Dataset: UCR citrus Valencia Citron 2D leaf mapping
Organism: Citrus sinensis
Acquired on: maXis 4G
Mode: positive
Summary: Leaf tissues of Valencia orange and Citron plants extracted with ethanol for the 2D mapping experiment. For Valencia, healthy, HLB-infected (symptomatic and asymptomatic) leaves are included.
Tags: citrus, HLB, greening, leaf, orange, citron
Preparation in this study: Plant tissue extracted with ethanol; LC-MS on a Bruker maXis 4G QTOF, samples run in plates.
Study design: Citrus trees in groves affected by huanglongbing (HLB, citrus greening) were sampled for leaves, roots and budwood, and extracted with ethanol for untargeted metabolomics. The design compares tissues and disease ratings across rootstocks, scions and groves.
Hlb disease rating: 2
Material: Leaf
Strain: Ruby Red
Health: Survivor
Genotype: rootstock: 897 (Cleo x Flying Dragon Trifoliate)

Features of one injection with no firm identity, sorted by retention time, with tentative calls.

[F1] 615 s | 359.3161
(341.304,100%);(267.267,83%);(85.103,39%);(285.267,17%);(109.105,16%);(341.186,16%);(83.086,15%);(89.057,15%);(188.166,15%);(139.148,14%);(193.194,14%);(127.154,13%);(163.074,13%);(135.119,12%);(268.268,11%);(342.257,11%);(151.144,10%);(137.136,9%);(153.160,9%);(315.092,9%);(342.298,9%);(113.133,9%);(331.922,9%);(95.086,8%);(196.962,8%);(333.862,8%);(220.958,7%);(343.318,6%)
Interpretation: Composition C21H43O4+; not identified further.

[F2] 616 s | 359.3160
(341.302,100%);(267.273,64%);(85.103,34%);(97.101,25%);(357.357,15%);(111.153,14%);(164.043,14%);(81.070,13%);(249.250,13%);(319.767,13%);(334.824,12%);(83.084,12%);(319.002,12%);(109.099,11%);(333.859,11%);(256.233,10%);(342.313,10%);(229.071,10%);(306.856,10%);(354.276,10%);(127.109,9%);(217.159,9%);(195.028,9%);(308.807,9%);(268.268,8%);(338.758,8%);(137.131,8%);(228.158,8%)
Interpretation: Composition C21H43O4+; not identified further.

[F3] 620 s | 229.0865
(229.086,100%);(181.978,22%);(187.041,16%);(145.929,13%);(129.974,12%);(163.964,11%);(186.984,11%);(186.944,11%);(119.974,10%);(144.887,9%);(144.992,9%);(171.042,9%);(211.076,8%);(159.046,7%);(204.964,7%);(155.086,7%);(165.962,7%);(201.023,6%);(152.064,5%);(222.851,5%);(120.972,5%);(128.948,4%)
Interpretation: Composition C14H13O3+; not identified further. This scan alone may not settle the call. Some main peaks are unassigned, so the spectrum may be mixed.

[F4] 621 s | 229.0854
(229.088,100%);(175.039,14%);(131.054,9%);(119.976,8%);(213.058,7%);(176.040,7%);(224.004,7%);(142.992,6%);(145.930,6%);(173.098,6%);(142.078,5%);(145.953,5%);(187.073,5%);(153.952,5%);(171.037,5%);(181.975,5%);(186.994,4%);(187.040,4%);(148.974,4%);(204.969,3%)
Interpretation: Composition C14H13O3+; not identified further. This scan alone may not settle the call.

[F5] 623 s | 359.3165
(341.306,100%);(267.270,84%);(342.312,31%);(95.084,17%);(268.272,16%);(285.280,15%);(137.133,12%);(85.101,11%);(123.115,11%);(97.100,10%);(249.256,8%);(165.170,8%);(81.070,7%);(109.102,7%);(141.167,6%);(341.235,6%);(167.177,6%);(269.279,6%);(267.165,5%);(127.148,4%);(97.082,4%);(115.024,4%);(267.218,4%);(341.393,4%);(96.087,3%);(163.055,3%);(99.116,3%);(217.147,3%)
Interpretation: Probably MG 18:0, C21H42O4, as [M+H]+.
Peak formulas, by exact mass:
- 341.306: C21H41O3+ (H2O lost)
- 285.280: C18H37O2+ (C3H6O2 lost)
- 267.270: C18H35O+ (C3H8O3 lost)
- 137.133: C10H17+
- 127.148: C9H19+
- 109.102: C8H13+
- 85.101: C6H13+
- 81.070: C6H9+

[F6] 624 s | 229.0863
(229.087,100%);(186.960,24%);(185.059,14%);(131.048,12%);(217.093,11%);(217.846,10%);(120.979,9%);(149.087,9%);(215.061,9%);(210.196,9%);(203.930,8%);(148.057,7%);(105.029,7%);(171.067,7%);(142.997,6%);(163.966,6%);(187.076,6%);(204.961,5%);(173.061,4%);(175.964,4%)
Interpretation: Composition C14H13O3+; not identified further. This scan alone may not settle the call.

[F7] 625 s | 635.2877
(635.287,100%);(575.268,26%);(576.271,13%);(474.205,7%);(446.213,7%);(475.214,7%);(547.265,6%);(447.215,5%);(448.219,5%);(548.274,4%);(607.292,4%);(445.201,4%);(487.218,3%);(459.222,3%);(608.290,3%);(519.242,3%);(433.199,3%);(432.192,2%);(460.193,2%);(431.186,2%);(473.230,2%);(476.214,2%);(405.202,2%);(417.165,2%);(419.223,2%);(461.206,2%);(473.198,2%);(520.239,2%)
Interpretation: C37H39N4O6+; most likely C37H38N4O6 as [M+H]+. No structure assigned.

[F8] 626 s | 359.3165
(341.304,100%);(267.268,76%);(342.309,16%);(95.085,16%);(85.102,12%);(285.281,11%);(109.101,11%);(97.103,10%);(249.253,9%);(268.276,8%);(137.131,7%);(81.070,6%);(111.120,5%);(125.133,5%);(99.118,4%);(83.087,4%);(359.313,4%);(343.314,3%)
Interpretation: Probably MG 18:0, C21H42O4, as [M+H]+.

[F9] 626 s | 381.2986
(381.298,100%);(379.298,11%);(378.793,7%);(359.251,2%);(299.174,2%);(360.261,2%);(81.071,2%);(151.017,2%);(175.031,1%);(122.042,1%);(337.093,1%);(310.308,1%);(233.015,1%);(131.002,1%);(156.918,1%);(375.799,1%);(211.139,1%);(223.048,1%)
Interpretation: Tentative composition C21H42NaO4+. Another ion of the same compound would help confirm this.

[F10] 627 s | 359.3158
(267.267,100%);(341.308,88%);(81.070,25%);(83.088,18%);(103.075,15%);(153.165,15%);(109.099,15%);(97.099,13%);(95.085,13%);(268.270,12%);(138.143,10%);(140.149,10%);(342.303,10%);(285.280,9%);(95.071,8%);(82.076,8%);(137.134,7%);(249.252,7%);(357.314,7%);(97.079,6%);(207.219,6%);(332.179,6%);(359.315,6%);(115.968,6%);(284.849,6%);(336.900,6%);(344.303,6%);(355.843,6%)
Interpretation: C21H43O4+; most likely C21H42O4 as [M+H]+. No structure assigned.

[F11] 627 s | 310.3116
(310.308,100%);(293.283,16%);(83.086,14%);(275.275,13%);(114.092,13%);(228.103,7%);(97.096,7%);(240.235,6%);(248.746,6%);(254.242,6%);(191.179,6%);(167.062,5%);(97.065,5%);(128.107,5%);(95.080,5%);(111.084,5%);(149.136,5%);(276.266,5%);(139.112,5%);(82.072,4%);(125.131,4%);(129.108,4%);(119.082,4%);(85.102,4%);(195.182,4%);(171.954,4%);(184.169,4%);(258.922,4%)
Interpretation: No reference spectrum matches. Formula: undetermined. Losses from the precursor: H2O + NH3 to 275.275. By mass alone: 139.112 C9H15O+, 114.092 C6H12NO+, 97.065 C6H9O+, 85.102 C6H13+, 83.086 C6H11+.

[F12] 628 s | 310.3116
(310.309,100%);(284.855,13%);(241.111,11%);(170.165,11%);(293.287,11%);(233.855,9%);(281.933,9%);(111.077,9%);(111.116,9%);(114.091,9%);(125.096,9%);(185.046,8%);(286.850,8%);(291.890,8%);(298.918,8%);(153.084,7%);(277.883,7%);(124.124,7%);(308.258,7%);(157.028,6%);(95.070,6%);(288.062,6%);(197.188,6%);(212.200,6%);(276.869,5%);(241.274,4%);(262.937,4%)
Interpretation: Tentative composition C20H40NO+. This scan alone may not settle the call.

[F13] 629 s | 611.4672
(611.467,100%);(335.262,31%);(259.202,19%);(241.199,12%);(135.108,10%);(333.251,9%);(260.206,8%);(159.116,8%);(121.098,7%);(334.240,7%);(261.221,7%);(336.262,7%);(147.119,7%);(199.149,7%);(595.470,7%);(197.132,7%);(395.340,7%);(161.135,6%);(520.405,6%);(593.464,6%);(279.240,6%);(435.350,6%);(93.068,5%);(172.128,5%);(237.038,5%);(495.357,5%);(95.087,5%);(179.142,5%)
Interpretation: Tentative composition C39H63O5+. This scan alone may not settle the call.

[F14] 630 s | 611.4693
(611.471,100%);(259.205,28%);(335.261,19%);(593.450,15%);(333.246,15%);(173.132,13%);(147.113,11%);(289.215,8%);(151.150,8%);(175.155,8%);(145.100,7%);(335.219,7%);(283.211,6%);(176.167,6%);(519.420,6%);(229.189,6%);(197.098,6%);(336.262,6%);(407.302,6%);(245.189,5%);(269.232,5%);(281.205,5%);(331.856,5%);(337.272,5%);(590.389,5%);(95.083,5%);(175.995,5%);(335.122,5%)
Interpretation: Tentative composition C39H63O5+. This scan alone may not settle the call.

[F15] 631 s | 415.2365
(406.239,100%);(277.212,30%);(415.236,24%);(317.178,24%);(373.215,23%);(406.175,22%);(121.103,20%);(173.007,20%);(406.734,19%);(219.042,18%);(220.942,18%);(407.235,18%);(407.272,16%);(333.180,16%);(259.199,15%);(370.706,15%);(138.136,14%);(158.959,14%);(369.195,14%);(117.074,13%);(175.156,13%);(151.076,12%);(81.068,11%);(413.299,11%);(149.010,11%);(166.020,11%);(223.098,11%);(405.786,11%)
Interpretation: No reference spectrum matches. Formula: undetermined. Losses from the precursor: C2H6O to 369.195. By mass alone: 151.076 C9H11O2+.

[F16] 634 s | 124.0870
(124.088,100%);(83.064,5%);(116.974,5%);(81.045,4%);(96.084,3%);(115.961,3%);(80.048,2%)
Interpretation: Tentative composition C6H10N3+.

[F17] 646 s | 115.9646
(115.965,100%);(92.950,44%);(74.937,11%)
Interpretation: Likely inorganic or metal-containing ion. This scan alone may not settle the call.

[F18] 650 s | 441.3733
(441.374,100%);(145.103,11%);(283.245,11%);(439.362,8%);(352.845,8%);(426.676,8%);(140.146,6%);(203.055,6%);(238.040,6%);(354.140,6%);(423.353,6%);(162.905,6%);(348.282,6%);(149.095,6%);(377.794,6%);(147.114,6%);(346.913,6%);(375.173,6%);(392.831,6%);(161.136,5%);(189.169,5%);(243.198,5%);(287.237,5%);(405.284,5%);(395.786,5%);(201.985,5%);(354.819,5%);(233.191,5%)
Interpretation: Tentative composition C30H49O2+. This scan alone may not settle the call.

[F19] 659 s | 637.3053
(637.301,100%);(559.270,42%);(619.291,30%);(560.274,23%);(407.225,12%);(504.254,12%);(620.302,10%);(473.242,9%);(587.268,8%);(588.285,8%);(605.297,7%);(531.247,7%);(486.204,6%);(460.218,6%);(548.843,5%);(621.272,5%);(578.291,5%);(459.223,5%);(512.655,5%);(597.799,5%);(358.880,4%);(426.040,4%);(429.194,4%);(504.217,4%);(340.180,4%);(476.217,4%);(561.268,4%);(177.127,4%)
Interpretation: Tentative composition C37H41N4O6+. This scan alone may not settle the call.
Peak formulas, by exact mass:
- 637.301: C37H41N4O6+ (precursor)
- 621.272: C36H37N4O6+ (CH4 lost)
- 620.302: C37H40N4O5+•
- 619.291: C37H39N4O5+ (H2O lost)
- 587.268: C36H35N4O4+ (CH6O2 lost)
- 559.270: C35H35N4O3+ (C2H6O3 lost)
- 504.254: C34H34NO3+
- 504.217: C33H30NO4+
- 486.204: C28H28N3O5+
- 459.223: C23H31N4O6+
